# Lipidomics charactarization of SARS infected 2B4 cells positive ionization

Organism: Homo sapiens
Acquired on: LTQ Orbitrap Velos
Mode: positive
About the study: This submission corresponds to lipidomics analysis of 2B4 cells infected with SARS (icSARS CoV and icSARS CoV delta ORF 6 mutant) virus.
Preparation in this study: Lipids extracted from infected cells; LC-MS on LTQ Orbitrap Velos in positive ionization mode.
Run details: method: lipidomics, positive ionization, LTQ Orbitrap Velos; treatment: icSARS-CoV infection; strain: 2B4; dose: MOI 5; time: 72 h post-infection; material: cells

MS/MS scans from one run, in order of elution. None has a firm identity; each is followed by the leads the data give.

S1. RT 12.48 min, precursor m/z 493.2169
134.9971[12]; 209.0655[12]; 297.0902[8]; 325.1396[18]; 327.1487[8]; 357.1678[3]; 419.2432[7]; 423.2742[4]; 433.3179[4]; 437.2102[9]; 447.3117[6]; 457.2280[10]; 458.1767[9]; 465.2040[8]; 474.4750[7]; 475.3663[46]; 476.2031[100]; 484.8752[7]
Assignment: Best ion formula, uncertain: C27H34NaO7+. This ion alone may not settle the call. Much of the strong signal is not assigned to this ion.

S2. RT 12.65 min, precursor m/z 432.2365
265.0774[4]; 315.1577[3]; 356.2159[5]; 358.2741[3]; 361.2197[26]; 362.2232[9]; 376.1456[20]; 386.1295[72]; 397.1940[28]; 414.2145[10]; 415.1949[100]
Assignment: Best ion formula, uncertain: C24H34NO6+. A better scan would help confirm this.

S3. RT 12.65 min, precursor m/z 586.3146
107.0490[3]; 133.0645[5] "C9H9O+"; 135.0801[100] "C9H11O+"; 173.0956[8] "C12H13O+"; 191.1062[24] "C12H15O2+"; 285.1477[37] "C18H21O3+"; 325.1791[43] "C21H25O3+"; 419.2205[10] "C27H31O4+ (C9H13NO2 lost)"; 475.2465[4] "C30H35O5+ (C6H9NO lost)"; 569.2885[41] "C36H41O6+ (NH3 lost)"
Assignment: [M+NH4]+ of C36H40O6; a weak lead is CC(C)(c1ccc(O)cc1)c1ccc(OCC(O)COc2ccc(C(C)(C)c3ccc(OCC4CO4)cc3)cc2)cc1 or something close to it. Class: Benzene and substituted derivatives.
Ranked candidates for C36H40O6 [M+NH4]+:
- CC(C)(c1ccc(O)cc1)c1ccc(OCC(O)COc2ccc(C(C)(C)c3ccc(OCC4CO4)cc3)cc2)cc1 22%
- CC1(C)c2ccc(cc2)OCC(O)COc2ccc(cc2)C(C)(C)c2ccc(cc2)OCC(O)COc2ccc1cc2 22%
- something else 56%

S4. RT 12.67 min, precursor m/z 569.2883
107.0491[5] "C7H7O+"; 133.0647[7] "C9H9O+"; 135.0802[100] "C9H11O+"; 161.0958[3]; 173.0959[11] "C12H13O+"; 191.1064[4]; 285.1481[23] "C18H21O3+"; 325.1795[23] "C21H25O3+"
Assignment: [M+H]+ of C36H40O6; a weak lead is CC(C)(c1ccc(O)cc1)c1ccc(OCC(O)COc2ccc(C(C)(C)c3ccc(OCC4CO4)cc3)cc2)cc1 or something close to it.
Ranked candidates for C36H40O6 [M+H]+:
- CC1(C)c2ccc(cc2)OCC(O)COc2ccc(cc2)C(C)(C)c2ccc(cc2)OCC(O)COc2ccc1cc2 30%
- CC(C)(c1ccc(O)cc1)c1ccc(OCC(O)COc2ccc(C(C)(C)c3ccc(OCC4CO4)cc3)cc2)cc1 25%
- something else 45%

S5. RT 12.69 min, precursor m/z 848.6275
97.0649[6] "C6H9O+"; 99.0804[9] "C6H11O+"; 101.0961[5] "C6H13O+"; 105.0697[41] "C8H9+"; 115.0751[30] "C6H11O2+"; 117.0907[100] "C6H13O2+"; 121.0650[4] "C8H9O+"; 131.0851[6] "C10H11+"; 133.0856[28] "C6H13O3+"; 147.0800[12] "C10H11O+"; 149.0962[4] "C10H13O+"; 157.1221[9] "C9H17O2+"; 175.1323[29] "C9H19O3+"; 222.0134[8]; 225.1265[20] "C16H17O+"; 233.1745[7] "C12H25O4+"; 269.1520[4]; 649.5132[6]
Assignment: Likely CC(O)COC(C)COC(C)COC(C)COC(C)COC(C)COC(C)COC(C)COC(C)COC(C)COC(C)COC(C)COC(C)COC(C)CO (C42H86O15, [M+NH4]+). Class: Organooxygen compounds.
Ranked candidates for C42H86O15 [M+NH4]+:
- CC(O)COC(C)COC(C)COC(C)COC(C)COC(C)COC(C)COC(C)COC(C)COC(C)COC(C)COC(C)COC(C)COC(C)CO 72%
- OCCCOCCCOCCCOCCCOCCCOCCCOCCCOCCCOCCCOCCCOCCCOCCCOCCCOCCCO 5%
- something else 23%

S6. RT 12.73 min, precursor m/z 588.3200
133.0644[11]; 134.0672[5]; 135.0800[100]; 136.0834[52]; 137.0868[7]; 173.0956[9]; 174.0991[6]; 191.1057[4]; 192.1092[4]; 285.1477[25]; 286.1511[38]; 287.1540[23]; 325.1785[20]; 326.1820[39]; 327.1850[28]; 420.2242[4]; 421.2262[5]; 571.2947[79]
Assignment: Best ion formula, uncertain: C36H44NO6+. What was isolated is the M+2 isotope of that ion.

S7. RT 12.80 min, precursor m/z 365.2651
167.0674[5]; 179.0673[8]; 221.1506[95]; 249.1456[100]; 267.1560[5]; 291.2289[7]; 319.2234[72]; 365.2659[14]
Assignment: Losses from the precursor: C2H6O to 319.2234. Formula candidates: C20H36F3O2+ (94% of fragment height); C20H38NaO4+ (94% of fragment height).

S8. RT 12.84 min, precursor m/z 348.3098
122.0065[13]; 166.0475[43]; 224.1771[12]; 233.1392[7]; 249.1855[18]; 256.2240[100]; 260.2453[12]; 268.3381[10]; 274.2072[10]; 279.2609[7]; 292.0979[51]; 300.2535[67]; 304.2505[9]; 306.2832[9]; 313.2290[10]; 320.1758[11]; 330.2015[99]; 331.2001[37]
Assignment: Ion formula C19H42NO4+; adduct and structure open. A better scan would help confirm this.

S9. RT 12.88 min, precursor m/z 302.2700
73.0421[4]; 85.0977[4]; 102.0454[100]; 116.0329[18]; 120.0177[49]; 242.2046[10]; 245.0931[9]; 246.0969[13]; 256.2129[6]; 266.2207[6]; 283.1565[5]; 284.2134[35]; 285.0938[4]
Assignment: Best ion formula, uncertain: C17H36NO3+. A better scan would help confirm this.

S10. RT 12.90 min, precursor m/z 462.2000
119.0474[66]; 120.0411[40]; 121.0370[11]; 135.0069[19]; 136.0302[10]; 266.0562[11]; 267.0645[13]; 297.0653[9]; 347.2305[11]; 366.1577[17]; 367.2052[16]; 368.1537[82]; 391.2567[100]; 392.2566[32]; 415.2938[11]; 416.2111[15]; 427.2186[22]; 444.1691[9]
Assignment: Best ion formula, uncertain: C26H28N3O5+. A better scan would help confirm this.

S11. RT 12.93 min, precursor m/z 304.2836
102.0547[2]; 118.0860[6] "C5H12NO2+ (C12H26O lost)"; 122.0809[59] "C4H12NO3+ (C13H26 lost)"; 256.2628[17] "C16H34NO+ (CH4O2 lost)"; 286.2733[2]; 304.2840[100] "C17H38NO3+ precursor"
Assignment: [M+H]+ of C17H37NO3; a weak lead is N,N-bis(2-hydroxyethyl)tridecan-1-amine oxide, CCCCCCCCCCCCC[N+]([O-])(CCO)CCO or something close to it.
Ranked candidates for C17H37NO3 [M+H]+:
- N,N-bis(2-hydroxyethyl)tridecan-1-amine oxide, CCCCCCCCCCCCC[N+]([O-])(CCO)CCO 69%
- something else 31%

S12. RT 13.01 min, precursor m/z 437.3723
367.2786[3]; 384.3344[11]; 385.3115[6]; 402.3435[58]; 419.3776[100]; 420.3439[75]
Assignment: Best ion formula, uncertain: C26H49N2O3+. A better scan would help confirm this. Much of the strong signal is not assigned to this ion.

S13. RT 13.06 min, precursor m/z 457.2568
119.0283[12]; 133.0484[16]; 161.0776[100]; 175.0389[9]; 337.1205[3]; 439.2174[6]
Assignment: Best ion formula, uncertain: C27H37O6+. A better scan would help confirm this. Much of the strong signal is not assigned to this ion.

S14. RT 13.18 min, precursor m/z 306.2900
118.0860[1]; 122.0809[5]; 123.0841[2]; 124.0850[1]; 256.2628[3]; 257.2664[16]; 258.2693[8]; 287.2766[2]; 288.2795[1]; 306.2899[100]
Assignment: Unassigned.

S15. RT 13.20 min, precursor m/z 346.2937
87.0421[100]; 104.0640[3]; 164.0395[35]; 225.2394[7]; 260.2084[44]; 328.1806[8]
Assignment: Ion formula C19H40NO4+; adduct and structure open. A better scan would help confirm this. Much of the strong signal is not assigned to this ion.

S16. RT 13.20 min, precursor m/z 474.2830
99.0801[11] "C6H11O+"; 119.0852[12] "C9H11+"; 121.0645[6] "C8H9O+"; 133.0646[7] "C9H9O+"; 133.0856[9]; 135.0798[50] "C9H11O+"; 139.0721[9]; 161.0956[29] "C11H13O+"; 191.1061[25] "C12H15O2+"; 193.7737[5]; 206.1391[5] "C9H20NO4+"; 209.1164[100] "C12H17O3+"; 304.2856[5]; 323.3842[5]; 326.4005[5]; 343.9540[5]; 358.9773[5]; 402.8401[5]
Assignment: Likely formula C27H36O6 ([M+NH4]+, ion C27H40NO6+).

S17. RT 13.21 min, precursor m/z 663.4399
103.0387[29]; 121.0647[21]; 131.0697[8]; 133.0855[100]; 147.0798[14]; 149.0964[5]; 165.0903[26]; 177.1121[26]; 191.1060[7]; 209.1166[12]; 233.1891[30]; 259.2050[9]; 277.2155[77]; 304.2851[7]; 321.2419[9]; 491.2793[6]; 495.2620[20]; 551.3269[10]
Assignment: Fragments with one fitting formula: 149.0964 C10H13O+, 121.0647 C8H9O+, 103.0387 C4H7O3+.

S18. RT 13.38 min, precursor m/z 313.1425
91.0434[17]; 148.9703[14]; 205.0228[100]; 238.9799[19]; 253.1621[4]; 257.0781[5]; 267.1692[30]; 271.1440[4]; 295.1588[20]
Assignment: Ion formula C19H21O4+; adduct and structure open. A better scan would help confirm this. Much of the strong signal is not assigned to this ion.

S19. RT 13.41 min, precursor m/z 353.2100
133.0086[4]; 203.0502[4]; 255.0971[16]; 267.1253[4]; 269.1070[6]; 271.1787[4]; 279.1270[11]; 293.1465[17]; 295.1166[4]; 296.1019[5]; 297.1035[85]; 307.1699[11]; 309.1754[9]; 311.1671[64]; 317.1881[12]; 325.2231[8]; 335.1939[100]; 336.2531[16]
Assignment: Best ion formula, uncertain: C23H29O3+. A better scan would help confirm this. Much of the strong signal is not assigned to this ion.

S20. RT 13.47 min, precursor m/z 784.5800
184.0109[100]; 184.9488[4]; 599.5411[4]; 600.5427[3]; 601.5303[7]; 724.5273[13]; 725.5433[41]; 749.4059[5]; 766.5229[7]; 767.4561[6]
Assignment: Best ion formula, uncertain: C42H84NNaO8P+. This ion alone may not settle the call.

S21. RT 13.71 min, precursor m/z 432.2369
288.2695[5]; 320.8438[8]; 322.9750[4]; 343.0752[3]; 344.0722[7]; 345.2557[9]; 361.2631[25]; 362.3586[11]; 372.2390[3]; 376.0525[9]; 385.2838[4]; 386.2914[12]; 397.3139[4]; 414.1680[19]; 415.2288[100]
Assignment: Best ion formula, uncertain: C24H34NO6+. A better scan would help confirm this. Much of the strong signal is not assigned to this ion.

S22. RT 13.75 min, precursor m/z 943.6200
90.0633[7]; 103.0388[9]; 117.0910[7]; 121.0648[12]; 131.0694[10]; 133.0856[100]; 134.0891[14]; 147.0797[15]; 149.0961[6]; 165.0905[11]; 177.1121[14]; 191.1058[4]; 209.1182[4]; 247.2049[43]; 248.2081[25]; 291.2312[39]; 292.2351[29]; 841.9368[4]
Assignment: Fragments with one fitting formula: 149.0961 C10H13O+, 121.0648 C8H9O+, 117.0910 C6H13O2+, 103.0388 C4H7O3+.

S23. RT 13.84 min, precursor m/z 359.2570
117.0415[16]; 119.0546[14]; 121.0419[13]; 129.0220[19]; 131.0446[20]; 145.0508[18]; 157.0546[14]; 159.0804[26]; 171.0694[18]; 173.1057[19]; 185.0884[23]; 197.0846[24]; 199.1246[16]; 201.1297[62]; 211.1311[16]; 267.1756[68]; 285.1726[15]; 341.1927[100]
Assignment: Ion formula C23H35O3+; adduct and structure open. A better scan would help confirm this. Much of the strong signal is not assigned to this ion.

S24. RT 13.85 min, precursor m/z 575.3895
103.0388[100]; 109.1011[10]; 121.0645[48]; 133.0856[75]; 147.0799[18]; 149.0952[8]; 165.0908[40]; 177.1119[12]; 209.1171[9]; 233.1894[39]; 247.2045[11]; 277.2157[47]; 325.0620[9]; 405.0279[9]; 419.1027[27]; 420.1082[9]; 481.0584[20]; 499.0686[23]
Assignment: Fragments with one fitting formula: 109.1011 C8H13+, 103.0388 C4H7O3+. Formula candidates: C29H55N2O9+ (75% of fragment height).

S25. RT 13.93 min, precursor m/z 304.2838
118.0861[1] "C5H12NO2+ (C12H26O lost)"; 122.0809[14] "C4H12NO3+ (C13H26 lost)"; 256.2629[10] "C16H34NO+ (CH4O2 lost)"; 286.2737[1] "C17H36NO2+ (H2O lost)"; 304.2841[100] "C17H38NO3+ precursor"
Assignment: [M+H]+ of C17H37NO3; a weak lead is N,N-bis(2-hydroxyethyl)tridecan-1-amine oxide, CCCCCCCCCCCCC[N+]([O-])(CCO)CCO or something close to it.
Ranked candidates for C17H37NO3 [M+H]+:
- N,N-bis(2-hydroxyethyl)tridecan-1-amine oxide, CCCCCCCCCCCCC[N+]([O-])(CCO)CCO 39%
- something else 61%
